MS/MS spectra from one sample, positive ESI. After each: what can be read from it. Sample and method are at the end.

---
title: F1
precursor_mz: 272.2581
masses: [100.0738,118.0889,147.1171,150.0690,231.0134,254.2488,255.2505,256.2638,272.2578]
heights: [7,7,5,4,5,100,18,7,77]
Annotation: Tentative composition C16H34NO2+. This scan alone may not settle the call. Elutes at 4.9 min.

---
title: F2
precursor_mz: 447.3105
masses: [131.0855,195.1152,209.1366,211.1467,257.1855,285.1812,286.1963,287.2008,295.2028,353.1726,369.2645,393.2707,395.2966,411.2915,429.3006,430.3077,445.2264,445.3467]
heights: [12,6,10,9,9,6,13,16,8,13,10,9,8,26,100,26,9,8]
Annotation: Composition C27H43O5+; not identified further. Elutes at 4.9 min.

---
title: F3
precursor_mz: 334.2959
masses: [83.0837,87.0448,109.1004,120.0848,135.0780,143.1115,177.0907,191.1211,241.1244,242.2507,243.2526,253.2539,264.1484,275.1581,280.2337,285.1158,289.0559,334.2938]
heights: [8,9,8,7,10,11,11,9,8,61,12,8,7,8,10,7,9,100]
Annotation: Tentative composition C18H40NO4+. This scan alone may not settle the call. Elutes at 4.9 min.

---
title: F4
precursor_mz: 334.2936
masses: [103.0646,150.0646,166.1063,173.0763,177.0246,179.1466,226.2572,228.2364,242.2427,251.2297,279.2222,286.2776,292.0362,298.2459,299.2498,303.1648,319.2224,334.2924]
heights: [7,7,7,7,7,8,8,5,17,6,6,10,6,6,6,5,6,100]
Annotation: Tentative composition C18H40NO4+. This scan alone may not settle the call. Elutes at 4.9 min.

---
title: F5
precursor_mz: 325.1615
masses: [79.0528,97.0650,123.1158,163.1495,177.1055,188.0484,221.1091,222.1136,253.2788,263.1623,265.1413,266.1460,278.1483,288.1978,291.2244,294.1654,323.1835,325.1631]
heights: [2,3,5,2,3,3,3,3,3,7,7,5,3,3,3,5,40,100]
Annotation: Fragments with one fitting formula: 123.1158 C9H15+, 97.0650 C6H9O+. No confident formula. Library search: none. Elutes at 5.0 min.

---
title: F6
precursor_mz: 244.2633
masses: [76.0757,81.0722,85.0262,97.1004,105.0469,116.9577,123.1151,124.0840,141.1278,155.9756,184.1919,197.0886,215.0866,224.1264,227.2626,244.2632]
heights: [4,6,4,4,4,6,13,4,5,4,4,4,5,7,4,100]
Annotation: Likely formula C15H33NO ([M+H]+, ion C15H34NO+). Elutes at 5.0 min.

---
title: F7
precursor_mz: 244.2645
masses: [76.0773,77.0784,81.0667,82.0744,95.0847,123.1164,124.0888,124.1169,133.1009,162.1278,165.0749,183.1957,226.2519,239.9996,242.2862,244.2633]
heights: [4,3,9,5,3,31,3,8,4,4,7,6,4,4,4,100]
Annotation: Tentative composition C15H34NO+. This scan alone may not settle the call. Elutes at 5.0 min.

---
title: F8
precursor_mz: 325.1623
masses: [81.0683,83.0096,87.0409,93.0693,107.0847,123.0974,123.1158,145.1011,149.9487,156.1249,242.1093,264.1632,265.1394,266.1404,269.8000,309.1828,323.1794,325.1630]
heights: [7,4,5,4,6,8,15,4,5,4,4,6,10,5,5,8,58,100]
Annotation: Mass differences fit C2H4O2 to 265.1394. Fragments with one fitting formula: 145.1011 C11H13+, 123.1158 C9H15+, 107.0847 C8H11+, 93.0693 C7H9+. No confident formula. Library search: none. Elutes at 5.0 min.

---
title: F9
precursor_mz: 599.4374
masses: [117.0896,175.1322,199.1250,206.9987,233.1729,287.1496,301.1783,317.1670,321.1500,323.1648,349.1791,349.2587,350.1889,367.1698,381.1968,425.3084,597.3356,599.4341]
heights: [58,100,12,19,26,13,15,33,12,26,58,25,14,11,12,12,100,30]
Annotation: Composition C30H63O11+; not identified further. This scan alone may not settle the call. Elutes at 5.0 min.

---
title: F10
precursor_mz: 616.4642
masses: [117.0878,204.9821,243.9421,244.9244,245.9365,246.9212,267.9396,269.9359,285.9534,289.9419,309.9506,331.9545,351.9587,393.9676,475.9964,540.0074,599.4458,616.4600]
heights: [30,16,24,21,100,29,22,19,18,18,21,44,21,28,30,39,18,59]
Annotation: Tentative composition C30H66NO11+. This scan alone may not settle the call. Much of the strong signal is not assigned to this ion. Elutes at 5.0 min.

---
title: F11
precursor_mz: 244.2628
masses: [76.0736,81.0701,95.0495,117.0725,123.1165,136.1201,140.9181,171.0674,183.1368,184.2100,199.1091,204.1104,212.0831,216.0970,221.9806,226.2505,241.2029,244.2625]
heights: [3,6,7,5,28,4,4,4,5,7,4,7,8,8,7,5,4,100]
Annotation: Tentative composition C15H34NO+. This scan alone may not settle the call. Elutes at 5.0 min.

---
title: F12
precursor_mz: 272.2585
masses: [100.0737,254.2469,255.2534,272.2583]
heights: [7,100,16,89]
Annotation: Composition C16H34NO2+; not identified further. This scan alone may not settle the call. Elutes at 5.0 min.
Peak formulas, by exact mass: 254.2469 C16H32NO+; 272.2583 C16H34NO2+ (precursor)

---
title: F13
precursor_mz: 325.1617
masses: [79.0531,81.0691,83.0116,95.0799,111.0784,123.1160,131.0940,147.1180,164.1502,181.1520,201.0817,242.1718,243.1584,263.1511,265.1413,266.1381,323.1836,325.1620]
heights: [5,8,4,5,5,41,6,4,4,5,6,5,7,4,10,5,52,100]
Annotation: Tentative composition C15H26NaO6+. Elutes at 5.0 min.
Peak formulas, by exact mass: 79.0531 C6H7+; 81.0691 C6H9+; 83.0116 C4H3O2+; 111.0784 C5H12NaO+; 123.1160 C9H15+; 243.1584 C13H23O4+; 265.1413 C15H21O4+; 325.1620 C15H26NaO6+ (precursor)

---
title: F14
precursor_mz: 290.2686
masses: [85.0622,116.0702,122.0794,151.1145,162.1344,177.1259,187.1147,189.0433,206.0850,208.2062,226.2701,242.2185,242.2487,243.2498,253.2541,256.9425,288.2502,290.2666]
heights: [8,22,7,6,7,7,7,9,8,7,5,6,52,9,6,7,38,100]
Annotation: Composition C16H36NO3+; not identified further. This scan alone may not settle the call. Elutes at 5.0 min.

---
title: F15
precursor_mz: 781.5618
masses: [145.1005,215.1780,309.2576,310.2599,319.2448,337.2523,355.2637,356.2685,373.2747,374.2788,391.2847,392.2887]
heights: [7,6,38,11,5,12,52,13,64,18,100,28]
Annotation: Composition C48H77O8+; not identified further. This scan alone may not settle the call. Elutes at 5.0 min.

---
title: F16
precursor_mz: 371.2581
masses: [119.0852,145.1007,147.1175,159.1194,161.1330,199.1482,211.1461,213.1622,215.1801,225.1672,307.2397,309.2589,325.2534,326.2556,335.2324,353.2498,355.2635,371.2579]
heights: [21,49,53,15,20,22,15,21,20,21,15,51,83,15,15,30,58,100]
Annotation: Composition C24H35O3+; not identified further. This scan alone may not settle the call. Elutes at 5.1 min.

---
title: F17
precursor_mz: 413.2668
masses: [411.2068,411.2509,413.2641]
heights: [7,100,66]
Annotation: Composition C24H38NaO4+; not identified further. This scan alone may not settle the call. Elutes at 5.1 min.

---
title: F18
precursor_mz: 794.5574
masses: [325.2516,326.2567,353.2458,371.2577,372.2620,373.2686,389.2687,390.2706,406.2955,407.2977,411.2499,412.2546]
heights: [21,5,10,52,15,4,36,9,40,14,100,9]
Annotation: Tentative composition C48H76NO8+. Another ion of the same compound would help confirm this. Elutes at 5.1 min.
Peak formulas, by exact mass: 325.2516 C23H33O+; 353.2458 C24H33O2+; 371.2577 C24H35O3+; 389.2687 C24H37O4+; 411.2499 C26H35O4+

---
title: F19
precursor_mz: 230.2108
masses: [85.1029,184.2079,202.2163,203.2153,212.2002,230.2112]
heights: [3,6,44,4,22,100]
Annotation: Likely formula C13H27NO2 ([M+H]+, ion C13H28NO2+). This scan alone may not settle the call. Elutes at 5.1 min.
Peak formulas, by exact mass: 202.2163 C12H28NO+; 212.2002 C13H26NO+; 230.2112 C13H28NO2+ (precursor)

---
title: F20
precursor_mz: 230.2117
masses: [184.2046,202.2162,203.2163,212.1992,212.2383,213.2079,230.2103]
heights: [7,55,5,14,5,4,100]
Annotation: Likely formula C13H27NO2 ([M+H]+, ion C13H28NO2+). This scan alone may not settle the call. Elutes at 5.2 min.
Peak formulas, by exact mass: 184.2046 C12H26N+; 202.2162 C12H28NO+; 212.1992 C13H26NO+; 230.2103 C13H28NO2+ (precursor)

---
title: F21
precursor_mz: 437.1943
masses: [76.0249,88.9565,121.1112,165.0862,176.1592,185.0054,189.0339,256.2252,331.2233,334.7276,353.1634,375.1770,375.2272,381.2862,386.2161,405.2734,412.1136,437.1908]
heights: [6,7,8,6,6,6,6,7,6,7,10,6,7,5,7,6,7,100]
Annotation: Tentative composition C24H30NaO6+. This scan alone may not settle the call. Elutes at 5.2 min.

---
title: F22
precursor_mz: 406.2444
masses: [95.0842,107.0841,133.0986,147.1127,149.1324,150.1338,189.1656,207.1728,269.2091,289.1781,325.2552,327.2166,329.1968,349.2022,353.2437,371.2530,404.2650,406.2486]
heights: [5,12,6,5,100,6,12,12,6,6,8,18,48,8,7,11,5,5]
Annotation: Likely formula C19H32O8 ([M+NH4]+, ion C19H36NO8+). This scan alone may not settle the call. Elutes at 5.2 min.
Peak formulas, by exact mass: 95.0842 C7H11+; 107.0841 C8H11+; 149.1324 C11H17+; 207.1728 C14H23O+; 269.2091 C16H29O3+; 289.1781 C18H25O3+; 327.2166 C18H31O5+

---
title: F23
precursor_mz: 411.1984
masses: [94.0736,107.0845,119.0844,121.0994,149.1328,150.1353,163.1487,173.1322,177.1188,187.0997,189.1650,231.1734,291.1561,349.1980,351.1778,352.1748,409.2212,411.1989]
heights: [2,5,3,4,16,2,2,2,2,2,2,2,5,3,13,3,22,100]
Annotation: Composition C19H32NaO8+; not identified further. This scan alone may not settle the call. Elutes at 5.2 min.
Peak formulas, by exact mass: 107.0845 C8H11+; 119.0844 C9H11+; 149.1328 C11H17+; 173.1322 C13H17+; 231.1734 C16H23O+; 291.1561 C15H24NaO4+; 349.1980 C18H30NaO5+; 411.1989 C19H32NaO8+ (precursor)

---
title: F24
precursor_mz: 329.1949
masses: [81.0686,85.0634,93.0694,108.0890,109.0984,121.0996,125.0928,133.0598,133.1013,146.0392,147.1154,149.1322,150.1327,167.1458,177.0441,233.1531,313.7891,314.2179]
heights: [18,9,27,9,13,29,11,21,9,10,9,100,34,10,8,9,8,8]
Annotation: Tentative composition C17H29O6+. Elutes at 5.2 min.
Peak formulas, by exact mass: 81.0686 C6H9+; 93.0694 C7H9+; 133.1013 C10H13+; 147.1154 C11H15+; 149.1322 C11H17+; 233.1531 C15H21O2+

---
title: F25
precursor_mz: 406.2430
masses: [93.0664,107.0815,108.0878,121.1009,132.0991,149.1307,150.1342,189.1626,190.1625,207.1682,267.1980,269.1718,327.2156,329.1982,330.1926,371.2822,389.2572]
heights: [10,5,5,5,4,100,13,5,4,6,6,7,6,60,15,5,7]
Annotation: Tentative composition C19H36NO8+. This scan alone may not settle the call. Much of the strong signal is not assigned to this ion. Elutes at 5.2 min.

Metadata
Source: Homo sapiens
MS platform: maXis impact HD
Sample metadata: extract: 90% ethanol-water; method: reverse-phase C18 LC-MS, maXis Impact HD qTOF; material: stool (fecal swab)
Dataset: American Gut Phase 1 - Metabolomics
Accession: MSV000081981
